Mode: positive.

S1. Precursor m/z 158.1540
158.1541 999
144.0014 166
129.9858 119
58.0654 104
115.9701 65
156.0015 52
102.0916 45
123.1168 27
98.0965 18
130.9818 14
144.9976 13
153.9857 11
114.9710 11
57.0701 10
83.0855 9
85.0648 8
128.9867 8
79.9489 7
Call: Ion formula C9H20NO+; adduct and structure open. Observed at 2.4 min.

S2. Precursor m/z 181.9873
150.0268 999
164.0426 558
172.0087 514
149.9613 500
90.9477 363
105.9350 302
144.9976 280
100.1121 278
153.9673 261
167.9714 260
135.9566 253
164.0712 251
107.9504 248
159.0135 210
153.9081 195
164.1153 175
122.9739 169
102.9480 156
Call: Reads as iron adduct ion (FeC3H10O5+). Estimated probability 0.81. Observed at 2.3 min.

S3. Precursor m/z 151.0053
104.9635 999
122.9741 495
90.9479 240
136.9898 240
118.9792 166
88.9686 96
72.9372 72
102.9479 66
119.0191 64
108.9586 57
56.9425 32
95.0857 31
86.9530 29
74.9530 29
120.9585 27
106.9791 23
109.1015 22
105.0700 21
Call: Reads as inorganic or metal-containing ion. Estimated probability 0.80. Observed at 2.4 min.

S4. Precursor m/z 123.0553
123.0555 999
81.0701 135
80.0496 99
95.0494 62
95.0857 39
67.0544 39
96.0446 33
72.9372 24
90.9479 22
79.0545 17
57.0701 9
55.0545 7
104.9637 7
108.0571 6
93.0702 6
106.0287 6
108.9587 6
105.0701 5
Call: Ion formula C6H7N2O+; adduct and structure open. Observed at 2.4 min.

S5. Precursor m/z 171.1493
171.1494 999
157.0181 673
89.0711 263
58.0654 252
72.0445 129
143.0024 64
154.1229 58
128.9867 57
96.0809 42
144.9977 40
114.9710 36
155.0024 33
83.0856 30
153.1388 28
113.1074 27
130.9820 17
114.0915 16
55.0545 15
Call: Ion formula probably C9H19N2O+. Observed at 2.5 min.

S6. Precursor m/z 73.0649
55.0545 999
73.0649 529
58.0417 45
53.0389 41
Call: Likely formula C4H8O ([M+H]+, ion C4H9O+). Estimated probability 0.94. Observed at 2.4 min.
Chance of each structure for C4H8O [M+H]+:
Tetrahydrofuran, C1CCOC1 0.25
Butanone, CCC(C)=O 0.08
2-methylpropanal, CC(C)C=O 0.06
Cyclobutanol, OC1CCC1 0.03
none of these 0.58
Peaks:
55.0545 C4H7+ (loss of H2O)
73.0649 precursor

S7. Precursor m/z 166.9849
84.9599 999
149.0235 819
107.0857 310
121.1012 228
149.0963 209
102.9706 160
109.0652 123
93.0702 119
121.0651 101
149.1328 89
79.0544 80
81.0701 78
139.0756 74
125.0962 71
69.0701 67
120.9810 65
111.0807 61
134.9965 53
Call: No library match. No confident formula. Observed at 2.4 min.

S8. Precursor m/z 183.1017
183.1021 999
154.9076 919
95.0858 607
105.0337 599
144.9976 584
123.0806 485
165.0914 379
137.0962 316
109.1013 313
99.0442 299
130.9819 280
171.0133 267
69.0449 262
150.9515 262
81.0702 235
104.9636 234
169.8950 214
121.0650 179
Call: Likely formula C10H14O3 ([M+H]+, ion C10H15O3+). Estimated probability 0.84. Observed at 2.3 min.
Peaks:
81.0702 C6H9+
95.0858 C7H11+ (loss of C3H4O3)
99.0442 C5H7O2+ (loss of C5H8O)
105.0337 C7H5O+ (loss of C3H10O2)
109.1013 C8H13+ (loss of C2H2O3)
121.0650 C8H9O+ (loss of C2H6O2)
123.0806 C8H11O+ (loss of C2H4O2)
137.0962 C9H13O+ (loss of CH2O2)
165.0914 C10H13O2+ (loss of H2O)
183.1021 precursor

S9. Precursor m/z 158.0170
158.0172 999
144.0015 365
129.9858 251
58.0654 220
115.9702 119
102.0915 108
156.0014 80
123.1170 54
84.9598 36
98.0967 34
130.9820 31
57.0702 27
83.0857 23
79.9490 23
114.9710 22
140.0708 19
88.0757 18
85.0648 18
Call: Reads as metal adduct ion. Estimated probability 0.65. Observed at 2.4 min.

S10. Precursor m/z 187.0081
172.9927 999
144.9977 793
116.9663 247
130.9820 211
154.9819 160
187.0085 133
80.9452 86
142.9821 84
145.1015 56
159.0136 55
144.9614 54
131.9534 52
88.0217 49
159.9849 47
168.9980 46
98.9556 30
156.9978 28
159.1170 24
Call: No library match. No confident formula. Precursor loses CH4O to 154.9819, C2H2O to 144.9977. Observed at 2.4 min.

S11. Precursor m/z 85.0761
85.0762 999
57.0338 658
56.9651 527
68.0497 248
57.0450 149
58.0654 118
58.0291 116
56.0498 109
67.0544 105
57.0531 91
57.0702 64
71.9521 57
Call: Ion formula C4H9N2+; adduct and structure open. A better scan would help confirm this. Observed at 2.5 min.

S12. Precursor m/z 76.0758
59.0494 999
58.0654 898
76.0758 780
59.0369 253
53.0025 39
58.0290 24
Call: Likely formula C3H9NO ([M+H]+, ion C3H10NO+). Likely class: Organonitrogen compounds. Estimated probability 1.00. Observed at 2.4 min.
Chance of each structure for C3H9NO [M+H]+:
Alaninol, CC(N)CO 0.19
3-Amino-1-propanol, NCCCO 0.06
1-Amino-2-propanol, CC(O)CN 0.04
none of these 0.71
Peaks:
58.0654 C3H8N+ (loss of H2O)
59.0494 C3H7O+ (loss of NH3)
76.0758 precursor

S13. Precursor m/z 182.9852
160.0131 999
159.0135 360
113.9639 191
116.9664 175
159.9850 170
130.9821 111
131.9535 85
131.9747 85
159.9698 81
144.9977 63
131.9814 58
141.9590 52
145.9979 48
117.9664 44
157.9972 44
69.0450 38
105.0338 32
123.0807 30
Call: Reads as iron adduct ion (FeC5H7N2O2+). A better scan would help confirm this. Estimated probability 0.91. Observed at 2.5 min.

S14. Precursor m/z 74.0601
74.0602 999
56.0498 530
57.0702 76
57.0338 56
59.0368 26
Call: Likely formula C3H7NO ([M+H]+, ion C3H8NO+). Estimated probability 0.92. Observed at 2.4 min.
Chance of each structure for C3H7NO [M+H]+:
Aminoacetone, CC(=O)CN 0.28
none of these 0.72
Peaks:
56.0498 C3H6N+ (loss of H2O)
57.0338 C3H5O+ (loss of NH3)
74.0602 precursor

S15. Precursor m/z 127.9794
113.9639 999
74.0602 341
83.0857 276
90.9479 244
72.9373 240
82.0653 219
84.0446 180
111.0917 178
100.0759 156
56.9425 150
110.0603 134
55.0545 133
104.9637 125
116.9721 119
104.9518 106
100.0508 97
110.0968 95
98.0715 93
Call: Reads as iron adduct ion (FeC3H6NO+). Estimated probability 0.97. Observed at 2.5 min.

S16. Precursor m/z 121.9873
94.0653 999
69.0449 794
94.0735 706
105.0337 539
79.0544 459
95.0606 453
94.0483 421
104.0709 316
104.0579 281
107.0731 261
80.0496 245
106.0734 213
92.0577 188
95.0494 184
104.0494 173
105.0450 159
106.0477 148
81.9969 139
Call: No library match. No confident formula. Observed at 2.5 min.

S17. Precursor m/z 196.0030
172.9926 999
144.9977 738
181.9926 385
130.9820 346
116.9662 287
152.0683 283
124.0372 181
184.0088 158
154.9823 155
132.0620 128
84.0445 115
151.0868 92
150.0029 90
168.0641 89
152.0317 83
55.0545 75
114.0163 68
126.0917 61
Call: Reads as inorganic or metal-containing ion. A better scan would help confirm this. Estimated probability 0.78. Observed at 2.5 min.

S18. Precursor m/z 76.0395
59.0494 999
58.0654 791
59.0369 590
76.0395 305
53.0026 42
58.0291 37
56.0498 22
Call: Ion formula C2H6NO2+; adduct and structure open. Much of the strong signal is not assigned to this ion. Observed at 2.5 min.

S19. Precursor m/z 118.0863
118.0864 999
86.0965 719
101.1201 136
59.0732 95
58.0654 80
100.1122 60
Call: Ion formula C5H12NO2+; adduct and structure open. Observed at 2.4 min.

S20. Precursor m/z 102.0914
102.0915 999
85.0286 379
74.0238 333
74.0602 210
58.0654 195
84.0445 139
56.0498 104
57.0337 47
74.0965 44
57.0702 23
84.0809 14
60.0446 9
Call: Ion formula C5H12NO+; adduct and structure open. Possibly formed in the source. Observed at 2.4 min.

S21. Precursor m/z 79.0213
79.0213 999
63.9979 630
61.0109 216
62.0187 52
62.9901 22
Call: Dimethyl sulfoxide, C[S+](C)[O-]; C2H6OS, [M+H]+. No standard was run. Estimated probability 0.90. Observed at 2.4 min.
Chance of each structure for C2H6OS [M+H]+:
Dimethyl sulfoxide, C[S+](C)[O-] 0.90
none of these 0.10
Peaks:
61.0109 C2H5S+ (loss of H2O)
79.0213 precursor

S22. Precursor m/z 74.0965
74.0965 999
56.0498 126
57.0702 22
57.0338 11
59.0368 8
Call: Ion formula probably C4H12N+. Observed at 2.4 min.

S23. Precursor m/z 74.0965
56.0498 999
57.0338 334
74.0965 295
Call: Ion formula C4H12N+; adduct and structure open. Observed at 2.5 min.

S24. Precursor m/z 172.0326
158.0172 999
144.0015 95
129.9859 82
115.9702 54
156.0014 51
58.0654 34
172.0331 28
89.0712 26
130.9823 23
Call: Reads as metal adduct ion. Estimated probability 0.56. Observed at 2.5 min.

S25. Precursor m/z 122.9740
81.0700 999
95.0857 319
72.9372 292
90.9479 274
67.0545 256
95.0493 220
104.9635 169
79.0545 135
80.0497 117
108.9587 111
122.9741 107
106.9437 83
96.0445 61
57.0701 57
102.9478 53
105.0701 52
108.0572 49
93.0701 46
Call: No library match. No confident formula. Precursor loses H2O to 104.9635, CH4O to 90.9479. Observed at 2.4 min.

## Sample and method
Acquired on: Q Exactive HF
This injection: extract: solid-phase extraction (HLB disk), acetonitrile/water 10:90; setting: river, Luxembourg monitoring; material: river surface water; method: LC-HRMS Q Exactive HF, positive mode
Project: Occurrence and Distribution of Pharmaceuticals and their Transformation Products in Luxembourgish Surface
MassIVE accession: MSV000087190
